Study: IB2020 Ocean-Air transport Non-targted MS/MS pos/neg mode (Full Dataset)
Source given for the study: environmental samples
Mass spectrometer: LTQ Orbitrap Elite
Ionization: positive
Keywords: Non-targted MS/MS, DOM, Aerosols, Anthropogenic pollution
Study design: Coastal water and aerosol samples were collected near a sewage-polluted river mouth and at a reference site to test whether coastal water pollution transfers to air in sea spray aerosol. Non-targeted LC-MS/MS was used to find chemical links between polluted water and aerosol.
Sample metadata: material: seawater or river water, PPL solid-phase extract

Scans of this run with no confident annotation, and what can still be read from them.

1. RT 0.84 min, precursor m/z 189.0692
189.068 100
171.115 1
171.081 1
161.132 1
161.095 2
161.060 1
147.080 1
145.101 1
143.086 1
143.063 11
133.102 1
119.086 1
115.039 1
Mass differences fit CH2O2 to 143.063. No formula scored well. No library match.

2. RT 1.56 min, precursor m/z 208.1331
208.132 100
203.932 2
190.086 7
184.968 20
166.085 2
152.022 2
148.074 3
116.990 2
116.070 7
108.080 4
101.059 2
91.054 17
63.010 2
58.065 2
Tentative composition C12H18NO2+.
Assigned peaks: 58.065 C3H8N+ | 91.054 C7H7+ | 101.059 C5H9O2+ | 108.080 C7H10N+ | 116.070 C5H10NO2+ loss of C7H8 | 148.074 C9H10NO+ loss of C3H8O | 166.085 C9H12NO2+ loss of C3H6 | 208.132 C12H18NO2+ precursor

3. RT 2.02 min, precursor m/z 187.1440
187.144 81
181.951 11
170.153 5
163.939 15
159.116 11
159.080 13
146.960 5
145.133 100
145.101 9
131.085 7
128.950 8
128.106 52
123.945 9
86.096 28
Tentatively N-(5-acetamidopentyl)acetamide, CC(=O)NCCCCCNC(C)=O (C9H18N2O2, [M+H]+). This spectrum alone may not be enough to confirm it.
Ranked candidates for C9H18N2O2 [M+H]+: 0.66 N-(5-acetamidopentyl)acetamide, CC(=O)NCCCCCNC(C)=O | 0.34 none of these
Assigned peaks: 86.096 C5H12N+ | 128.106 C7H14NO+ loss of C2H5NO | 145.133 C7H17N2O+ loss of C2H2O | 187.144 C9H19N2O2+ precursor

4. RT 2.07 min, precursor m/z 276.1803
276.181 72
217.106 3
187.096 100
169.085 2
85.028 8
Tentative formulas, best first: C13H26NO5+ 0.69. If C13H26NO5+: peaks explained: 187.096 C9H15O4+, 85.028 C4H5O2+. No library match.

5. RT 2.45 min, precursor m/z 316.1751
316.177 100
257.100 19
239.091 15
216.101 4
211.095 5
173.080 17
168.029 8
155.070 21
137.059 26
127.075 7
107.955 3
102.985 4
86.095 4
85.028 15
Mass differences fit C3H9N to 257.100. Fragments with one fitting formula: 155.070 C8H11O3+, 127.075 C7H11O2+, 85.028 C4H5O2+. No formula scored well. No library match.

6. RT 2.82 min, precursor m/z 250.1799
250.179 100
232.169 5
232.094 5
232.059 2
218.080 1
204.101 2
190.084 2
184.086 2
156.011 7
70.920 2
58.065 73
Tentatively N,O-Desmethyltramadol, CN(C)CC1CCCCC1(O)c1cccc(O)c1 (C15H23NO2, [M+H]+).
Ranked candidates for C15H23NO2 [M+H]+: 0.67 N,O-Desmethyltramadol, CN(C)CC1CCCCC1(O)c1cccc(O)c1 | 0.33 none of these
Assigned peaks: 58.065 C3H8N+ | 232.169 C15H22NO+ loss of H2O | 250.179 C15H24NO2+ precursor

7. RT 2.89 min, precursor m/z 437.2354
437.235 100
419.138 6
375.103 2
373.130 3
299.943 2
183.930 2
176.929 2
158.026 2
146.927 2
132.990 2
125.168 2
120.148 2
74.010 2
The ion is C18H38NaO10+. This ion alone may not settle the call.

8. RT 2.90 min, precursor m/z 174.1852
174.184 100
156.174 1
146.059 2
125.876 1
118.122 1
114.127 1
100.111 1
The ion is C10H24NO+. Class: Organonitrogen compounds.
Assigned peaks: 100.111 C6H14N+ loss of C4H10O | 114.127 C7H16N+ loss of C3H8O | 118.122 C6H16NO+ loss of C4H8 | 156.174 C10H22N+ loss of H2O | 174.184 C10H24NO+ precursor

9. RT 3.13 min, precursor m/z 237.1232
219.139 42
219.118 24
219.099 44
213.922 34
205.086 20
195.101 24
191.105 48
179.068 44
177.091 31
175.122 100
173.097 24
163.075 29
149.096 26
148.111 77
Tentative composition C12H17N2O3+.

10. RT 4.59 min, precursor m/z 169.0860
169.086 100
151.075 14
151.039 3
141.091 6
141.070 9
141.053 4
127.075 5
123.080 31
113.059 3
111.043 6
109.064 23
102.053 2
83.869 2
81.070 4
Likely formula C9H12O3 ([M+H]+, ion C9H13O3+).
Ranked candidates for C9H12O3 [M+H]+: 0.11 3-methyl-2-(3-oxobutyl)-2H-furan-5-one, CC(=O)CCC1OC(=O)C=C1C | 0.04 3,5-dimethyl-5-(2-oxopropyl)furan-2-one, CC(=O)CC1(C)C=C(C)C(=O)O1 | 0.03 8-oxaspiro[4.5]decane-7,9-dione, O=C1CC2(CCCC2)CC(=O)O1 | 0.82 none of these
Assigned peaks: 81.070 C6H9+ loss of C3H4O3 | 109.064 C7H9O+ loss of C2H4O2 | 111.043 C6H7O2+ loss of C3H6O | 113.059 C6H9O2+ loss of C3H4O | 123.080 C8H11O+ loss of CH2O2 | 127.075 C7H11O2+ loss of C2H2O | 141.053 C7H9O3+ loss of C2H4 | 141.091 C8H13O2+ loss of CO | 151.075 C9H11O2+ loss of H2O | 169.086 C9H13O3+ precursor

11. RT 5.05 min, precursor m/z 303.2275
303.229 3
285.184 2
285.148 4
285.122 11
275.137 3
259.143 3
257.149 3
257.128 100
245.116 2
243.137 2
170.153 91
Tentative composition C15H31N2O4+.

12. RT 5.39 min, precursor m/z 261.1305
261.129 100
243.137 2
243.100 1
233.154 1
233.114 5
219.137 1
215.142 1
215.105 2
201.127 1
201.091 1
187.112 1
The ion is C10H22NaO6+. This ion alone may not settle the call.

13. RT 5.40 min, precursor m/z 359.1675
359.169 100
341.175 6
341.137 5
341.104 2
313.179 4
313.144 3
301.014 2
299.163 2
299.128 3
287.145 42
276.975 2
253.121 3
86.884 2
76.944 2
Tentative formulas, best first: C21H27O3S+ 0.14. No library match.

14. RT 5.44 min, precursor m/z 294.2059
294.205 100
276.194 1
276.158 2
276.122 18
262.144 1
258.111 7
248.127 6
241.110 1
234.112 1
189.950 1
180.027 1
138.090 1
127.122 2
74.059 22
The ion is C17H28NO3+.

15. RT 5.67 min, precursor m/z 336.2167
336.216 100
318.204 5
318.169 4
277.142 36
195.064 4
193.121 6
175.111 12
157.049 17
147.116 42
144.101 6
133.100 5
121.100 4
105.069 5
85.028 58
A weak lead: CAR 12:4, C19H29NO4, [M+H]+.
Assigned peaks: 85.028 C4H5O2+ | 105.069 C8H9+ | 121.100 C9H13+ | 133.100 C10H13+ | 144.101 C7H14NO2+ | 147.116 C11H15+ | 157.049 C7H9O4+ | 175.111 C12H15O+ | 193.121 C12H17O2+ | 195.064 C10H11O4+ | 277.142 C16H21O4+ loss of C3H9N | 318.204 C19H28NO3+ loss of H2O | 336.216 C19H30NO4+ precursor

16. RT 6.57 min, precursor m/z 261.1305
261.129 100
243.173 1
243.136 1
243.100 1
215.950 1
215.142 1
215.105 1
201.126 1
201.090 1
The ion is C10H22NaO6+. This ion alone may not settle the call.

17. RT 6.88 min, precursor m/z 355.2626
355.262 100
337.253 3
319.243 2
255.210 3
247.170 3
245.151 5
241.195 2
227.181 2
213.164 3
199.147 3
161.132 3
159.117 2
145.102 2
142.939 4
The ion is C24H35O2+.

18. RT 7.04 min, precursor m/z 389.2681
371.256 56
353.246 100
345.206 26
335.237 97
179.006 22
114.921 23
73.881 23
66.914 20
Likely formula C24H36O4 ([M+H]+, ion C24H37O4+).

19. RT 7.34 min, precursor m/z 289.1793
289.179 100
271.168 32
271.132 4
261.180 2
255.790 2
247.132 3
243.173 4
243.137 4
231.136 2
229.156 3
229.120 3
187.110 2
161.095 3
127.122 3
Likely formula C18H24O3 ([M+H]+, ion C18H25O3+).
Assigned peaks: 161.095 C11H13O+ | 231.136 C15H19O2+ loss of C3H6O | 243.137 C16H19O2+ loss of C2H6O | 243.173 C17H23O+ loss of CH2O2 | 247.132 C15H19O3+ loss of C3H6 | 271.168 C18H23O2+ loss of H2O | 289.179 C18H25O3+ precursor
